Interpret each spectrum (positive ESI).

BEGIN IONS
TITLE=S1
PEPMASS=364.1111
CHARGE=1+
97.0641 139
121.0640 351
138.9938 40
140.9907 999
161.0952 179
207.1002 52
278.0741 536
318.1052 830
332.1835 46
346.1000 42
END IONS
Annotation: Formula candidates: C17H19FN3O3S+ (score 0.81, explains 74%). If right, neutral C17H18FN3O3S, [M+H]+. Under C17H19FN3O3S+: fragments: 346.1000 C17H17FN3O2S+, 318.1052 C16H17FN3OS+, 278.0741 C13H13FN3OS+, 207.1002 C12H15O3+, 140.9907 C5H2FN2S+, 121.0640 C8H9O+, 97.0641 C6H9O+. Neutral losses: CH2O2 to 318.1052. Retention 7.6 min.

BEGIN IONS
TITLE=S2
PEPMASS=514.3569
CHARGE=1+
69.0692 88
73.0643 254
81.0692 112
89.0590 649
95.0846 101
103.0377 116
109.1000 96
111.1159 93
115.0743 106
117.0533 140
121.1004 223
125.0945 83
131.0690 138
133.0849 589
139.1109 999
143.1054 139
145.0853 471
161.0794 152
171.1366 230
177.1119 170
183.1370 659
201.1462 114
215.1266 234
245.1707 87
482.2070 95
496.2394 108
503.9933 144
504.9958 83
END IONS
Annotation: Best ion formula, uncertain: C24H52NO10+. Retention 7.5 min.
Peaks:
- 69.0692 = C5H9+
- 73.0643 = C4H9O+
- 81.0692 = C6H9+
- 89.0590 = C4H9O2+
- 95.0846 = C7H11+
- 103.0377 = C4H7O3+
- 109.1000 = C8H13+
- 111.1159 = C8H15+
- 115.0743 = C6H11O2+
- 117.0533 = C5H9O3+
- 121.1004 = C9H13+
- 125.0945 = C8H13O+
- 131.0690 = C6H11O3+
- 133.0849 = C6H13O3+
- 139.1109 = C9H15O+
- 143.1054 = C8H15O2+
- 145.0853 = C7H13O3+
- 161.0794 = C7H13O4+
- 171.1366 = C10H19O2+
- 183.1370 = C11H19O2+
- 201.1462 = C11H21O3+
- 215.1266 = C11H19O4+

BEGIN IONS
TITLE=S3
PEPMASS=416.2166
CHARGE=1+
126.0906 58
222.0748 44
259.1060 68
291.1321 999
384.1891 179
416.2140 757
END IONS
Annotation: C22H30N3O5+; most likely C22H29N3O5 as [M+H]+. No structure assigned. Retention 7.6 min.
Peaks:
- 126.0906 = C7H12NO+
- 222.0748 = C11H12NO4+
- 259.1060 = C14H15N2O3+
- 291.1321 = C15H19N2O4+
- 384.1891 = C21H26N3O4+ loss of CH4O
- 416.2140 = C22H30N3O5+ (precursor)

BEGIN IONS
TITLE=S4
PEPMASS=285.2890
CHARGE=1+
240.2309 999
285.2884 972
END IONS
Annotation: Tentatively N-[3-(Dimethylamino)propyl]dodecanamide, CCCCCCCCCCCC(=O)NCCCN(C)C or a related isomer (C17H36N2O, [M+H]+). Likely class: Fatty Acyls. Retention 7.6 min.
Peaks:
- 240.2309 = C15H30NO+ loss of C2H7N
- 285.2884 = C17H37N2O+ (precursor)
Candidates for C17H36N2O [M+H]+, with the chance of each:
- N-[3-(Dimethylamino)propyl]dodecanamide, CCCCCCCCCCCC(=O)NCCCN(C)C, p=66%
- none of these, p=34%

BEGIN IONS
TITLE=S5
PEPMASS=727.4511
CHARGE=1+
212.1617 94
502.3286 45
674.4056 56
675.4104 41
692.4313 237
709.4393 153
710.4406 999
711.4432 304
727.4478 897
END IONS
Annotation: Best ion formula, uncertain: C41H63N2O9+. This scan alone may not settle the call. Much of the strong signal is not assigned to this ion. Retention 7.5 min.

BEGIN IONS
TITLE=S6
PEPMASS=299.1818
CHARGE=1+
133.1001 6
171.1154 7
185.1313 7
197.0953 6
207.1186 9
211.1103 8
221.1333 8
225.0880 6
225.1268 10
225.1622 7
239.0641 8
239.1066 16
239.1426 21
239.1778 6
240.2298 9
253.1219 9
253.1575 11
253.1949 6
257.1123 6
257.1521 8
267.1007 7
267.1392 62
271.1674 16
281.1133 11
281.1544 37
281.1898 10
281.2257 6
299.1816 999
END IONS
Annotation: Likely calcium adduct ion: CaC14H31N2S+. Retention 7.6 min.

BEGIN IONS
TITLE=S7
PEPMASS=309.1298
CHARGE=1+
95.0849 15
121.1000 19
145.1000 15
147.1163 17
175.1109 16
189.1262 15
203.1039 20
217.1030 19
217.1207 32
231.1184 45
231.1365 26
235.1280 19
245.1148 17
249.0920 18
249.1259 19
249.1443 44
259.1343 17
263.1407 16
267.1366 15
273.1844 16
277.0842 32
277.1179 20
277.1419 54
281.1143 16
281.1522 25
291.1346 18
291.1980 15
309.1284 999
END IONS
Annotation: Likely calcium adduct ion: CaC14H25N2OS+. Retention 7.6 min.

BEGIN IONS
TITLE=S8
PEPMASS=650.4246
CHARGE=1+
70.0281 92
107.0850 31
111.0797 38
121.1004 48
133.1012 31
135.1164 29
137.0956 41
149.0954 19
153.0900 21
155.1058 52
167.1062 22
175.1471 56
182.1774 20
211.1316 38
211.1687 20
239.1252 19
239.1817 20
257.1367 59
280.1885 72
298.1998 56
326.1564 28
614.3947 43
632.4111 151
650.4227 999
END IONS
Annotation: Best ion formula, uncertain: C36H60NO9+. Retention 7.6 min.
Peaks:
- 70.0281 = C3H4NO+
- 107.0850 = C8H11+
- 111.0797 = C7H11O+
- 121.1004 = C9H13+
- 135.1164 = C10H15+
- 137.0956 = C9H13O+
- 149.0954 = C10H13O+
- 153.0900 = C9H13O2+
- 155.1058 = C9H15O2+
- 167.1062 = C10H15O2+
- 175.1471 = C13H19+
- 211.1316 = C12H19O3+
- 239.1252 = C13H19O4+
- 257.1367 = C13H21O5+
- 280.1885 = C16H26NO3+
- 298.1998 = C16H28NO4+
- 326.1564 = C16H24NO6+
- 632.4111 = C36H58NO8+ loss of H2O
- 650.4227 = C36H60NO9+ (precursor)

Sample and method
Source given for the study: environmental samples
Instrument: LTQ Orbitrap Elite
This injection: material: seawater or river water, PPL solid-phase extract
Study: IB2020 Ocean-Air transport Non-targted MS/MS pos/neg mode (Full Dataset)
